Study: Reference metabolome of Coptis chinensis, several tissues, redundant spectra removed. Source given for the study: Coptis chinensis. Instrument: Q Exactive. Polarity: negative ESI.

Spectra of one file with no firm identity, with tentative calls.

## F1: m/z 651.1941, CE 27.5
651.1929 100 C30H35O16- precursor
354.2558 5
313.1062 21
298.0851 12 C17H14O5-•
283.0617 27 C16H11O5-
104.0946 5
72.9931 21 C2HO3-
71.0136 10 C3H3O2-
ID: Best ion formula, uncertain: C30H35O16-. Confidence 0.85.

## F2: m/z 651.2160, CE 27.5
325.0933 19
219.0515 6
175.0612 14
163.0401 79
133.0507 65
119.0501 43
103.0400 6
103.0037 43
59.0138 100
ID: Tentative formulas, best first: C27H39O18- 0.63. Under C27H39O18-: main product ions: 325.0933 C15H17O8-, 219.0515 C8H11O7-, 175.0612 C7H11O5-, 163.0401 C9H7O3-, 133.0507 C5H9O4-, 119.0501 C8H7O-, 103.0400 C4H7O3-, 103.0037 C3H3O4-, 59.0138 C2H3O2-.

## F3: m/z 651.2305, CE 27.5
651.2307 36 C31H39O15- precursor
223.0614 100 C11H11O5-
205.0509 12 C11H9O4-
190.0276 12 C10H6O4-•
179.0713 9 C10H11O3-
164.0480 96 C9H8O3-•
149.0244 36 C8H5O3-
147.0456 7 C9H7O2-
89.0245 6 C3H5O3-
59.0138 6 C2H3O2-
ID: Best ion formula, uncertain: C31H39O15-. Confidence 0.76.

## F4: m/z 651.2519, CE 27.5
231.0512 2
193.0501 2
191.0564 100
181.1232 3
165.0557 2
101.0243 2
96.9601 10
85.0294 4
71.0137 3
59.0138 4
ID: Tentative formulas, best first: C29H47O12S2- 0.64. Under C29H47O12S2-: fragments: 96.9601 HO4S-, 59.0138 C2H3O2-.

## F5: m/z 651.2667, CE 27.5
651.2669 100 C32H43O14- precursor
283.0614 57 C16H11O5-
269.1030 7 C13H17O6-
268.0385 11 C15H8O5-•
223.1338 11 C13H19O3-
161.0457 8 C6H9O5-
113.0241 9 C5H5O3-
101.0242 12 C4H5O3-
71.0138 9 C3H3O2-
59.0138 31 C2H3O2-
ID: Best ion formula, uncertain: C32H43O14-. Confidence 0.62.

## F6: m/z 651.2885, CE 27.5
651.2872 100 C29H47O16- precursor
471.2240 32 C23H35O10-
225.1137 13 C12H17O4-
181.1234 43 C11H17O2-
119.0345 6 C4H7O4-
113.0245 12 C5H5O3-
101.0243 15 C4H5O3-
89.0244 19 C3H5O3-
71.0138 19 C3H3O2-
59.0139 40 C2H3O2-
ID: Best ion formula, uncertain: C29H47O16-. Confidence 0.64.

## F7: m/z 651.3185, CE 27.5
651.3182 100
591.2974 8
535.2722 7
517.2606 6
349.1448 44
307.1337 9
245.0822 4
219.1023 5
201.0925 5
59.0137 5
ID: Losses from the precursor: C2H4O2 to 591.2974. Tentative formulas, best first: C37H47O10- 0.68. The first would be C37H48O10 as [M-H]-. Under C37H47O10-: fragment formulas: 591.2974 C35H43O8-, 535.2722 C32H39O7-, 517.2606 C32H37O6-, 349.1448 C22H21O4-, 307.1337 C20H19O3-, 245.0822 C14H13O4-, 219.1023 C13H15O3-, 201.0925 C13H13O2-, 59.0137 C2H3O2-.

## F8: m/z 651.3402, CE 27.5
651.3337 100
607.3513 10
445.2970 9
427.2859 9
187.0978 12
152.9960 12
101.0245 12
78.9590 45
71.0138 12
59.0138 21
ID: Losses from the precursor: CO2 to 607.3513. Low-mass fragments fit 101.0245 C4H5O3-, 71.0138 C3H3O2-, 59.0138 C2H3O2-.

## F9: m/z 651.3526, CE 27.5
651.3521 98 C31H56O12P- precursor
415.1365 15 C15H28O11P-
397.1281 3
227.0321 3
187.0977 100 C9H15O4-
171.0060 6 C3H8O6P-
152.9959 64 C3H6O5P-
125.0972 56 C8H13O-
78.9590 21 O3P-
59.0136 3
ID: Best ion formula, uncertain: C31H56O12P-.

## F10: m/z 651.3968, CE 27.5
651.3983 100 C32H59O13- precursor
609.3865 87 C30H57O12- (loss of C2H2O)
591.3759 89 C30H55O11- (loss of C2H4O2)
283.0611 26 C16H11O5-
113.0245 25 C5H5O3-
101.0244 44 C4H5O3-
85.0294 26 C4H5O2-
73.0294 15 C3H5O2-
71.0138 40 C3H3O2-
59.0138 66 C2H3O2-
ID: Best ion formula, uncertain: C32H59O13-. Confidence 0.82.

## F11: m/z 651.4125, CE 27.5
494.0649 4
309.8184 4
277.2175 54 C18H29O2-
191.0364 4
155.1459 3
116.9281 3
61.9883 16
61.0871 3
59.0138 100 C2H3O2-
ID: Best ion formula, uncertain: C36H59O10-. Confidence 0.53.

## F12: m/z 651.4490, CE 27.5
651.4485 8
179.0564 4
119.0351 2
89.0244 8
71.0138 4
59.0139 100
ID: Tentative formulas, best first: C37H63O9- 0.67. Under C37H63O9-: peaks explained: 179.0564 C6H11O6-, 89.0244 C3H5O3-, 71.0138 C3H3O2-, 59.0139 C2H3O2-.

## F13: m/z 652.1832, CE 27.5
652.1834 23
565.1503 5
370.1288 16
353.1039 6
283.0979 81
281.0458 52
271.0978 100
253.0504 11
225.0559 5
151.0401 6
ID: Tentative formulas, best first: C36H30NO11- 0.67. The first would be C36H31NO11 as [M-H]-. Under C36H30NO11-: main product ions: 565.1503 C33H25O9-, 370.1288 C20H20NO6-, 353.1039 C20H17O6-, 283.0979 C17H15O4-, 281.0458 C16H9O5-, 271.0978 C16H15O4-, 253.0504 C15H9O4-, 225.0559 C14H9O3-, 151.0401 C8H7O3-.

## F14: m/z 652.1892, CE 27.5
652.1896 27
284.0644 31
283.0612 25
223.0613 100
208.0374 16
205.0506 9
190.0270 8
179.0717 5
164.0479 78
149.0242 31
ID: Tentative formulas, best first: C29H34NO16- 0.83. The first would be C29H35NO16 as [M-H]-. Under C29H34NO16-: fragments: 283.0612 C16H11O5-, 223.0613 C11H11O5-, 205.0506 C11H9O4-, 179.0717 C10H11O3-, 149.0242 C8H5O3-.

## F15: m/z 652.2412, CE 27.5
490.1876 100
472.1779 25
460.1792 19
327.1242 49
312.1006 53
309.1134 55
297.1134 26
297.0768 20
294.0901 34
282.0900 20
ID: Losses from the precursor: C6H10O5 to 490.1876, C6H12O6 to 472.1779.

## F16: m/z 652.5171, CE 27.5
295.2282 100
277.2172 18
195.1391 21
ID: Tentative formulas, best first: C38H70NO7- 0.67. Under C38H70NO7-: fragments: 295.2282 C18H31O3-, 277.2172 C18H29O2-, 195.1391 C12H19O2-.

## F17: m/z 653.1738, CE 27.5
353.0882 29 C16H17O9-
191.0563 100 C7H11O6-
137.0243 3
ID: Likely formula C29H34O17 ([M-H]-, ion C29H33O17-). Confidence 0.74.

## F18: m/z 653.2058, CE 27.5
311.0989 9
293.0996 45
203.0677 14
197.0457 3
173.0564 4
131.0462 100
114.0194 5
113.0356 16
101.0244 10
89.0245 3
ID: Low-mass fragments fit 114.0194 C4H4NO3-, 113.0356 C4H5N2O2-, 101.0244 C4H5O3-. Tentative formulas, best first: C25H37N2O18- 0.26.

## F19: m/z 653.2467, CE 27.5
653.2484 5 C31H41O15- precursor
555.2089 59 C26H35O13- (loss of C5H6O2)
291.0883 14 C15H15O6-
193.0507 100 C10H9O4-
175.0399 18 C10H7O3-
160.0164 5
149.0607 17 C9H9O2-
134.0374 60 C8H6O2-•
89.0246 4 C3H5O3-
85.0296 4 C4H5O2-
ID: Likely formula C31H42O15 ([M-H]-, ion C31H41O15-). Confidence 0.83.

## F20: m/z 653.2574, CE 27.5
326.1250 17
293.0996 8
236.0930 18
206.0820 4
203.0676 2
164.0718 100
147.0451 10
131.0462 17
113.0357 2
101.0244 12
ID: Low-mass fragments fit 101.0244 C4H5O3-. Tentative formulas, best first: C30H41N2O14- 0.23.

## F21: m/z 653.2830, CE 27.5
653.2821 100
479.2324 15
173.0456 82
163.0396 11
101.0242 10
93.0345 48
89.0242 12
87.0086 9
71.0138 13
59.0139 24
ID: Low-mass fragments fit 101.0242 C4H5O3-, 93.0345 C6H5O-, 89.0242 C3H5O3-, 87.0086 C3H3O3-, 71.0138 C3H3O2-, 59.0139 C2H3O2-. Tentative formulas, best first: C29H49O14S- 0.11.

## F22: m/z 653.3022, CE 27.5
653.3024 80 C33H51O9P2- precursor
447.1357 14 C19H29O8P2-
397.1343 3
385.1786 4 C19H30O6P-
355.1680 4 C18H28O5P-
293.2123 7 C18H29O3-
285.1259 11 C14H22O4P-
255.2332 9 C16H31O2-
149.0005 3
78.9590 100 O3P-
ID: Best ion formula, uncertain: C33H51O9P2-. Confidence 0.64.

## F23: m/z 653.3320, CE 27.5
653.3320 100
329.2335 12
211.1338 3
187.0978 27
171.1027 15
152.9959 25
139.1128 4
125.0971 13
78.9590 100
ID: Tentative formulas, best first: C30H54O13P- 0.61. The first would be C30H55O13P as [M-H]-. Under C30H54O13P-: main product ions: 329.2335 C18H33O5-, 187.0978 C9H15O4-, 171.1027 C9H15O3-, 152.9959 C3H6O5P-, 139.1128 C9H15O-, 125.0971 C8H13O-, 78.9590 O3P-.

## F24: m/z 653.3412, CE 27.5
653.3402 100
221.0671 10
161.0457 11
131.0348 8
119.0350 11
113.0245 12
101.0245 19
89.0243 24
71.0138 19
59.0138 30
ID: Low-mass fragments fit 161.0457 C6H9O5-, 113.0245 C5H5O3-, 101.0245 C4H5O3-, 89.0243 C3H5O3-, 71.0138 C3H3O2-, 59.0138 C2H3O2-. Tentative formulas, best first: C30H53O15- 0.41.

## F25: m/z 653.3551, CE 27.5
653.3516 100 C34H53O12- precursor
594.2164 10
391.2495 19 C23H35O5-
293.2126 80 C18H29O3-
275.2020 84 C18H27O2-
171.1026 48 C9H15O3-
121.1023 18 C9H13-
97.0293 13 C5H5O2-
71.0138 11 C3H3O2-
59.0139 9 C2H3O2-
ID: Best ion formula, uncertain: C34H53O12-. Confidence 0.60.

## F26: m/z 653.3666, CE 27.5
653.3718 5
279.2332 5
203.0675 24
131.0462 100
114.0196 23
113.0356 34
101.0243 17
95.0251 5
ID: Low-mass fragments fit 114.0196 C4H4NO3-, 113.0356 C4H5N2O2-, 101.0243 C4H5O3-. Tentative formulas, best first: C33H53N2O11- 0.23.

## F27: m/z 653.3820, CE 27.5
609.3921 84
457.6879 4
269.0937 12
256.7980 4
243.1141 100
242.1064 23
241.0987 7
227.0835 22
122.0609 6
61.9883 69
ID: Losses from the precursor: CO2 to 609.3921. Tentative formulas, best first: C37H53N2O8- 0.09.

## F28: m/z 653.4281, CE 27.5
653.4286 100 C36H61O10- precursor
638.0972 2
391.1955 2
304.9167 2
279.2335 58 C18H31O2-
113.0243 3 C5H5O3-
101.0240 11 C4H5O3-
89.0244 7 C3H5O3-
71.0138 9 C3H3O2-
59.0138 60 C2H3O2-
ID: Best ion formula, uncertain: C36H61O10-. Confidence 0.85.

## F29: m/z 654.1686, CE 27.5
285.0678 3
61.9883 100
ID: Tentative formulas, best first: C29H36NO12S2- 0.11.

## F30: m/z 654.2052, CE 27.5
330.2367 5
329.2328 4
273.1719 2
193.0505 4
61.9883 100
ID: Tentative formulas, best first: C29H36NO16- 0.65; C40H33NO6P- 0.09.

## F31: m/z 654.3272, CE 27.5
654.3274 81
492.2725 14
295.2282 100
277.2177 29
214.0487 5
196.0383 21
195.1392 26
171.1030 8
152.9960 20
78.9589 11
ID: Tentative formulas, best first: C29H53NO13P- 0.60. Under C29H53NO13P-: main product ions: 492.2725 C23H43NO8P-, 295.2282 C18H31O3-, 277.2177 C18H29O2-, 214.0487 C5H13NO6P-, 196.0383 C5H11NO5P-, 195.1392 C12H19O2-, 171.1030 C9H15O3-, 152.9960 C3H6O5P-, 78.9589 O3P-.

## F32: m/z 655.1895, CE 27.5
655.1898 52 C29H35O17- precursor
541.1577 6 C24H29O14-
261.0775 4
217.0870 8 C13H13O3-
163.0403 30 C9H7O3-
135.0301 40 C4H7O5-
119.0502 15 C8H7O-
113.0245 100 C5H5O3-
85.0295 4 C4H5O2-
75.0087 3
ID: Best ion formula, uncertain: C29H35O17-. Confidence 0.80.
Chance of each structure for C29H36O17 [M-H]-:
O=C(C=Cc1ccc(OC2OC(C(=O)O)C(O)C(O)C2O)cc1)OC1CC(O)C2C=COC(OC3OC(CO)C(O)C(O)C3O)C12 (in silico), p=0.10
something else, p=0.90

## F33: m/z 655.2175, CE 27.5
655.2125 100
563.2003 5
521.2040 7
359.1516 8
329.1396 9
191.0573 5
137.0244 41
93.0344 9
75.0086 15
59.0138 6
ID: Low-mass fragments fit 93.0344 C6H5O-, 75.0086 C2H3O3-, 59.0138 C2H3O2-.

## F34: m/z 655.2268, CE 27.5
655.2254 53 C30H39O16- precursor
567.2086 19 C27H35O13- (loss of C3H4O3)
469.1728 29 C22H29O11-
223.0617 20 C11H11O5-
208.0377 7
205.0507 100 C11H9O4-
190.0272 31 C10H6O4-•
164.0480 12 C9H8O3-•
61.9883 15
59.0139 9 C2H3O2-
ID: Best ion formula, uncertain: C30H39O16-. Confidence 0.85.
